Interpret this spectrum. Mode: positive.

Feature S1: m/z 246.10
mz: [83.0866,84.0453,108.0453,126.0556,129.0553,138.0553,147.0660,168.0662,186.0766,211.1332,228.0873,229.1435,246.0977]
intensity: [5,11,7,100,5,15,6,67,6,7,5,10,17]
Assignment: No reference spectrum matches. No confident formula. Small ions: 168.0662 C8H10NO3+, 147.0660 C6H11O4+, 138.0553 C7H8NO2+, 126.0556 C6H8NO2+, 108.0453 C6H6NO+, 84.0453 C4H6NO+. It comes off at 2.7 min.

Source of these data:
Acquired on: Q Exactive
Preparation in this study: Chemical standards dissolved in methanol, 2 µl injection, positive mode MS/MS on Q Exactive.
Sample metadata: run type: standard; extract: methanol; material: chemical standards of root exudate compounds; method: positive mode MS/MS, Q Exactive, 2 µl injection
Project: Library of exudate compounds
